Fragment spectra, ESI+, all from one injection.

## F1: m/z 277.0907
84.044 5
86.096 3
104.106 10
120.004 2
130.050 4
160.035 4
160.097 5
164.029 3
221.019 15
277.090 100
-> Fragments with one fitting formula: 130.050 C5H8NO3+, 86.096 C5H12N+, 84.044 C4H6NO+. RT 38 s.

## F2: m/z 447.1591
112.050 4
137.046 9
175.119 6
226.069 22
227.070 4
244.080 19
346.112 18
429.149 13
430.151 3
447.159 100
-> Tentatively NAGOS-2, CC(=O)NC1C(O)OC(CO)C(OC2OC(CO)C(O)C(O)C2NC(C)=O)C1O (C16H28N2O11, [M+Na]+). RT 42 s.
Chance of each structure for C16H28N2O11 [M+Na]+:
  NAGOS-2, CC(=O)NC1C(O)OC(CO)C(OC2OC(CO)C(O)C(O)C2NC(C)=O)C1O: 0.60
  CC(=O)NC1C(O)OC(COC2OC(CO)C(O)C(O)C2NC(C)=O)C(O)C1O: 0.08
  CC(=O)NC1C(O)OC(CO)C(OC2C(CO)OC(O)C(NC(C)=O)C2O)C1O: 0.05
  GlcpNAc-(1->3)-GalpNAc, CC(=O)NC1C(OC2C(O)C(CO)OC(O)C2NC(C)=O)OC(CO)C(O)C1O: 0.04
  none of these: 0.23
Assigned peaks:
  137.046: C7H7NO2+•
  226.069: C8H13NNaO5+
  244.080: C8H15NNaO6+
  429.149: C16H26N2NaO10+ loss of H2O
  447.159: C16H28N2NaO11+ (precursor)

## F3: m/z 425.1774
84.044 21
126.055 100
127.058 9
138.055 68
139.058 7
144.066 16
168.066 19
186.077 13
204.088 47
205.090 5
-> [M+H]+ of C16H28N2O11; a weak lead is NAGOS-2, CC(=O)NC1C(O)OC(CO)C(OC2OC(CO)C(O)C(O)C2NC(C)=O)C1O or something close to it. Class: Organooxygen compounds. RT 42 s.
Chance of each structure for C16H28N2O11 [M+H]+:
  NAGOS-2, CC(=O)NC1C(O)OC(CO)C(OC2OC(CO)C(O)C(O)C2NC(C)=O)C1O: 0.35
  GlcpNAc-(1->3)-GalpNAc, CC(=O)NC1C(OC2C(O)C(CO)OC(O)C2NC(C)=O)OC(CO)C(O)C1O: 0.20
  CC(=O)NC1C(O)OC(COC2OC(CO)C(O)C(O)C2NC(C)=O)C(O)C1O: 0.05
  alpha-GalpNAc-(1->3)-GalfNAc, CC(=O)NC1C(OC2C(NC(C)=O)C(O)OC2C(O)CO)OC(CO)C(O)C1O: 0.04
  none of these: 0.36
Assigned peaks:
  84.044: C4H6NO+
  126.055: C6H8NO2+
  138.055: C7H8NO2+
  144.066: C6H10NO3+
  168.066: C8H10NO3+
  186.077: C8H12NO4+
  204.088: C8H14NO5+

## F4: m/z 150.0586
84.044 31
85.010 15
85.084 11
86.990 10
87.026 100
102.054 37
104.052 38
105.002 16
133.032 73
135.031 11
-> Tentatively Methionine, CSCCC(N)C(=O)O (C5H11NO2S, [M+H]+). RT 54 s.
Chance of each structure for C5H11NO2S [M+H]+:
  Methionine, CSCCC(N)C(=O)O: 0.62
  none of these: 0.38
Assigned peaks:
  84.044: C4H6NO+ loss of CH6OS
  85.010: C4H5S+ loss of CH7NO2
  86.990: C3H3OS+ loss of C2H9NO
  87.026: C4H7S+ loss of CH5NO2
  102.054: C4H8NO2+ loss of CH4S
  104.052: C4H10NS+ loss of CH2O2
  133.032: C5H9O2S+ loss of NH3

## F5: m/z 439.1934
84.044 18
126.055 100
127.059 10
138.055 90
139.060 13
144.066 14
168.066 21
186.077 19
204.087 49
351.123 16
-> [M+H]+ of C17H30N2O11; a weak lead is alpha-GalNpAc-(1->3)-GalpNAc-OMe, COC1OC(CO)C(O)C(OC2OC(CO)C(O)C(O)C2NC(C)=O)C1NC(C)=O or something close to it. This scan alone may not settle the call. RT 59 s.
Chance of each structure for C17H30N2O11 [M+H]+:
  alpha-GalNpAc-(1->3)-GalpNAc-OMe, COC1OC(CO)C(O)C(OC2OC(CO)C(O)C(O)C2NC(C)=O)C1NC(C)=O: 0.05
  COC1OC(CO)C(OC2OC(CO)C(O)C(O)C2NC(C)=O)C(O)C1NC(C)=O: 0.05
  none of these: 0.90
Assigned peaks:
  84.044: C4H6NO+
  126.055: C6H8NO2+
  138.055: C7H8NO2+
  144.066: C6H10NO3+
  168.066: C8H10NO3+
  186.077: C8H12NO4+
  204.087: C8H14NO5+

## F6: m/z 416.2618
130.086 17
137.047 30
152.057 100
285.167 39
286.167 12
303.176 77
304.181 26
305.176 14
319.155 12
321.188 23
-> No annotation. RT 63 s.

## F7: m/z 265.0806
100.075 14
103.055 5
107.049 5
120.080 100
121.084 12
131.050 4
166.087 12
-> Candidate ion formulas, none certain: C10H12F3N2O3+, score 0.11. Fragments with one fitting formula: 120.080 C8H10N+. RT 106 s.

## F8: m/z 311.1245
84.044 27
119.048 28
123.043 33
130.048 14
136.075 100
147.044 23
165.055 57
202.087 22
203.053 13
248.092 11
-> Likely Glutamyltyrosine, NC(CCC(=O)NC(Cc1ccc(O)cc1)C(=O)O)C(=O)O (C14H18N2O6, [M+H]+). This scan alone may not settle the call. RT 114 s.
Chance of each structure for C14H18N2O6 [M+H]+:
  Glutamyltyrosine, NC(CCC(=O)NC(Cc1ccc(O)cc1)C(=O)O)C(=O)O: 0.71
  none of these: 0.29
Assigned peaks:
  84.044: C4H6NO+
  136.075: C8H10NO+ tyrosine immonium
  147.044: C9H7O2+
  165.055: C9H9O3+ (piece *C(Cc1ccc(O)cc1)C(=O)O)
  248.092: C13H14NO4+ loss of CH5NO2

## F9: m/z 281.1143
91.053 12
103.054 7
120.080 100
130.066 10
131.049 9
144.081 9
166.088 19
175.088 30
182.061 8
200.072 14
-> Likely formula C13H16N2O5 ([M+H]+, ion C13H17N2O5+). This scan alone may not settle the call. RT 186 s.
Chance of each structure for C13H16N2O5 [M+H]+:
  beta-aspartyl-phenylalanine, NC(CC(=O)NC(Cc1ccccc1)C(=O)O)C(=O)O: 0.43
  Asp-Phe, NC(CC(=O)O)C(=O)NC(Cc1ccccc1)C(=O)O: 0.05
  none of these: 0.52
Assigned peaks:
  91.053: C7H7+
  103.054: C8H7+
  120.080: C8H10N+
  131.049: C9H7O+
  144.081: C10H10N+

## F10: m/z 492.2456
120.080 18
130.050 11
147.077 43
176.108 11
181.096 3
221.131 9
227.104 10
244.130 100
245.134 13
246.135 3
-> Best ion formula, uncertain: C23H34N5O7+. RT 195 s.
Assigned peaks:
  120.080: C8H10N+
  130.050: C5H8NO3+
  147.077: C5H11N2O3+
  176.108: C11H14NO+
  244.130: C10H18N3O4+

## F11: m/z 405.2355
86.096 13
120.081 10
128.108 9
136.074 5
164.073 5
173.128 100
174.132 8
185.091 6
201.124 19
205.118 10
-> [M+H]+ of C17H32N4O7; a weak lead is CC(C)CC(NC(=O)C(NC(=O)C(N)CO)C(C)C)C(=O)NC(CO)C(=O)O or something close to it. Class: Polypeptides. RT 198 s.
Assigned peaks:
  86.096: C5H12N+
  120.081: C8H10N+
  128.108: C7H14NO+
  173.128: C8H17N2O2+
  201.124: C9H17N2O3+
  205.118: C8H17N2O4+

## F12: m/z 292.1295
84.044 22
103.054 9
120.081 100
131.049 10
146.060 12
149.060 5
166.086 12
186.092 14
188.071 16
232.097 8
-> Composition C14H18N3O4+; not identified further. This scan alone may not settle the call. RT 210 s.
Chance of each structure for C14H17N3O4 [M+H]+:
  NC(CO)C(=O)NC(Cc1c[nH]c2ccccc12)C(=O)O: 0.30
  Trp-Ser, NC(Cc1c[nH]c2ccccc12)C(=O)NC(CO)C(=O)O: 0.03
  none of these: 0.67
Assigned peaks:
  84.044: C4H6NO+
  103.054: C8H7+
  120.081: C8H10N+
  131.049: C9H7O+
  146.060: C9H8NO+
  149.060: C9H9O2+
  166.086: C9H12NO2+
  186.092: C12H12NO+
  188.071: C11H10NO2+
  232.097: C13H14NO3+ loss of CH4N2O

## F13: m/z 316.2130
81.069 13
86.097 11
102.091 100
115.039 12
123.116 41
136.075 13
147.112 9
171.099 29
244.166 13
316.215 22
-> Best ion formula, uncertain: C16H30NO5+. RT 221 s.
Chance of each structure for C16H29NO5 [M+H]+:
  COC(=O)CCC(=O)OCCN1C(C)(C)CC(O)CC1(C)C: 0.24
  none of these: 0.76
Assigned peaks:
  81.069: C6H9+
  86.097: C5H12N+
  102.091: C5H12NO+
  115.039: C5H7O3+
  123.116: C9H15+
  136.075: C8H10NO+
  316.215: C16H30NO5+ (precursor)

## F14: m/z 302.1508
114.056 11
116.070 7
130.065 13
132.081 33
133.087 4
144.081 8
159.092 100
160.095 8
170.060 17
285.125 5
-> Likely trp-pro, NC(Cc1c[nH]c2ccccc12)C(=O)N1CCCC1C(=O)O or a close isomer (C16H19N3O3, [M+H]+). Class: Carboxylic acids and derivatives. RT 229 s.
Chance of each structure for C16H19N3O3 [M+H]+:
  trp-pro, NC(Cc1c[nH]c2ccccc12)C(=O)N1CCCC1C(=O)O: 0.85
  none of these: 0.15
Assigned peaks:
  114.056: C5H8NO2+
  116.070: C5H10NO2+
  130.065: C9H8N+
  132.081: C9H10N+
  144.081: C10H10N+
  159.092: C10H11N2+
  170.060: C11H8NO+

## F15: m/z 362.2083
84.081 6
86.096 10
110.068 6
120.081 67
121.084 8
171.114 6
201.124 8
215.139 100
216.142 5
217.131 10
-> [M+H]+ of C19H27N3O4; a weak lead is Phe-Pro-Val, CC(C)C(NC(=O)C1CCCN1C(=O)C(N)Cc1ccccc1)C(=O)O or something close to it. RT 239 s.
Chance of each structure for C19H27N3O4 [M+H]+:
  Phe-Pro-Val, CC(C)C(NC(=O)C1CCCN1C(=O)C(N)Cc1ccccc1)C(=O)O: 0.59
  none of these: 0.41
Assigned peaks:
  84.081: C5H10N+
  86.096: C5H12N+
  120.081: C8H10N+
  201.124: C9H17N2O3+
  215.139: C10H19N2O3+

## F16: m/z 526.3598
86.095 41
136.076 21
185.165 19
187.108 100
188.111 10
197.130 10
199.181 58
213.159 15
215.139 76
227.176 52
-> Fragments with one fitting formula: 136.076 C8H10NO+. RT 252 s.

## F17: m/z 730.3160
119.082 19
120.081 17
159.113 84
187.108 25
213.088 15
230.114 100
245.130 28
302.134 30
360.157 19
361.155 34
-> Fragments with one fitting formula: 120.081 C8H10N+. RT 255 s.

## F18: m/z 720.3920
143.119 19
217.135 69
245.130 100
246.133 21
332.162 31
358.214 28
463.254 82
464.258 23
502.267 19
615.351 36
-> Unassigned. RT 257 s.

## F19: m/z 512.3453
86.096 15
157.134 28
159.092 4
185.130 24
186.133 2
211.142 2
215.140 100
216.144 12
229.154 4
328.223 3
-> Best ion formula, uncertain: C25H46N5O6+. RT 260 s.
Assigned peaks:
  86.096: C5H12N+
  157.134: C8H17N2O+
  159.092: C10H11N2+
  215.140: C10H19N2O3+
  229.154: C11H21N2O3+

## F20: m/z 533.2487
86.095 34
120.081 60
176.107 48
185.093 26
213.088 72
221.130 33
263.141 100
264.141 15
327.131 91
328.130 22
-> Fragments with one fitting formula: 120.081 C8H10N+. RT 262 s.

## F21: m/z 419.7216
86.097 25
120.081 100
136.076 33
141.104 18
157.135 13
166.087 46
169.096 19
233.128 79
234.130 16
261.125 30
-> Fragments with one fitting formula: 166.087 C9H12NO2+, 136.076 C8H10NO+, 120.081 C8H10N+, 86.097 C5H12N+. RT 270 s.

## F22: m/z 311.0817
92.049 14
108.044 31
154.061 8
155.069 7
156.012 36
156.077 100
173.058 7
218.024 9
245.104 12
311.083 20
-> Likely Sulfadimethoxine, COc1cc(NS(=O)(=O)c2ccc(N)cc2)nc(OC)n1 (C12H14N4O4S, [M+H]+). RT 286 s.
Chance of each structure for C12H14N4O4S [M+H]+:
  Sulfadimethoxine, COc1cc(NS(=O)(=O)c2ccc(N)cc2)nc(OC)n1: 0.79
  sulphamoprine, COc1cc(OC)nc(NS(=O)(=O)c2ccc(N)cc2)n1: 0.09
  Sulfadoxine, COc1ncnc(NS(=O)(=O)c2ccc(N)cc2)c1OC: 0.05
  none of these: 0.07
Assigned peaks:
  92.049: C6H6N+ (piece *c1ccc(N)cc1)
  108.044: C6H6NO+
  154.061: C6H8N3O2+ (piece *Nc1cc(OC)nc(OC)n1)
  156.012: C6H6NO2S+ (piece *S(=O)(=O)c1ccc(N)cc1)
  156.077: C6H10N3O2+ (piece *Nc1cc(OC)nc(OC)n1)
  218.024: C6H8N3O4S+ (piece *S(=O)(=O)Nc1cc(OC)nc(OC)n1)
  245.104: C12H13N4O2+ loss of H2O2S
  311.083: C12H15N4O4S+ (precursor)

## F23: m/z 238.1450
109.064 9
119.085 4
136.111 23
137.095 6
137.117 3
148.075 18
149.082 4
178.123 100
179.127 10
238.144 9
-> Likely formula C13H19NO3 ([M+H]+, ion C13H20NO3+). RT 336 s.
Assigned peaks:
  109.064: C7H9O+
  136.111: C9H14N+
  137.095: C9H13O+
  148.075: C9H10NO+ loss of C4H10O2
  178.123: C11H16NO+ loss of C2H4O2
  238.144: C13H20NO3+ (precursor)

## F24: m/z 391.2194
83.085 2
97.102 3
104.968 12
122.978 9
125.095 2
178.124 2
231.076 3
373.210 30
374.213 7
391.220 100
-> Fragments with one fitting formula: 97.102 C7H13+, 83.085 C6H11+. RT 337 s.

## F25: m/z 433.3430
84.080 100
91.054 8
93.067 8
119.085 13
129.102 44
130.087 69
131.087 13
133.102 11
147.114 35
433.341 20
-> Probably FA 20:4 amide of lysine, C26H44N2O3, as [M+H]+. RT 357 s.
Assigned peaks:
  84.080: C5H10N+
  91.054: C7H7+
  119.085: C9H11+
  129.102: C6H13N2O+
  130.087: C6H12NO2+
  133.102: C10H13+
  433.341: C26H45N2O3+ (precursor)

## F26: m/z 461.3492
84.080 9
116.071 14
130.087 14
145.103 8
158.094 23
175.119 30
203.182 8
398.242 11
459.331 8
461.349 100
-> Probably FA 20:4 amide of arginine, C26H44N4O3, as [M+H]+. RT 364 s.
Assigned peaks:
  84.080: C5H10N+
  116.071: C5H10NO2+
  175.119: C6H15N4O2+
  461.349: C26H45N4O3+ (precursor)

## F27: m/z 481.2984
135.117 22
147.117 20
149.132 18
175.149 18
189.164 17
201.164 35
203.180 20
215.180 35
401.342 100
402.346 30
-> Likely formula C27H48O7S ([M+H-2H2O]+, ion C27H45O5S+). RT 367 s.
Assigned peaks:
  135.117: C10H15+
  147.117: C11H15+
  149.132: C11H17+
  175.149: C13H19+
  189.164: C14H21+
  201.164: C15H21+
  203.180: C15H23+
  215.180: C16H23+
  401.342: C27H45O2+ loss of SO3

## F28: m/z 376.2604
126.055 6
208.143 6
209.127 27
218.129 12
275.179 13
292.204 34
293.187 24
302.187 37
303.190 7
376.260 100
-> Likely CC(C)(C)C(=O)Nc1cc(NC(=O)C(C)(C)C)cc(NC(=O)C(C)(C)C)c1 (C21H33N3O3, [M+H]+). RT 367 s.
Chance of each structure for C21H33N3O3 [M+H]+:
  CC(C)(C)C(=O)Nc1cc(NC(=O)C(C)(C)C)cc(NC(=O)C(C)(C)C)c1: 0.70
  none of these: 0.30
Assigned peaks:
  126.055: C6H8NO2+
  208.143: C11H18N3O+
  209.127: C11H17N2O2+
  218.129: C12H16N3O+
  292.204: C18H28O3+•
  293.187: C16H25N2O3+ loss of C5H9N
  302.187: C17H24N3O2+ loss of C4H10O
  376.260: C21H34N3O3+ (precursor)

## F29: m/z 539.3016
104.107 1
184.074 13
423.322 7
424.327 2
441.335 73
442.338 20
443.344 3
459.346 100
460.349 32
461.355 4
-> Likely formula C27H48O7S ([M+Na]+, ion C27H48NaO7S+). RT 368 s.
Assigned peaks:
  184.074: C9H12O4+•
  441.335: C27H46NaO3+ loss of H2O4S
  459.346: C27H48NaO4+ loss of SO3

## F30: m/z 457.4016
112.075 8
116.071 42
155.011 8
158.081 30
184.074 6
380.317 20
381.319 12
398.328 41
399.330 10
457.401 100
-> Candidate ion formulas, none certain: C26H53N2O4+, score 0.68. Top candidate: [M+H]+ of C26H52N2O4. If C26H53N2O4+: fragment formulas: 398.328 C23H44NO4+, 380.317 C23H42NO3+, 158.081 C7H12NO3+, 116.071 C5H10NO2+, 112.075 C6H10NO+. Mass differences fit C3H9N to 398.328. RT 372 s.

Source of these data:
Organism or sample type: Kyphosus vaigiensis
Mass spectrometer: maXis
Preparation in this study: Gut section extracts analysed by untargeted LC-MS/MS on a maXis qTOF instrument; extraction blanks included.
Setting: farmed
Treatment: Gracilaria diet
Material: gut (foregut or midgut)
Project: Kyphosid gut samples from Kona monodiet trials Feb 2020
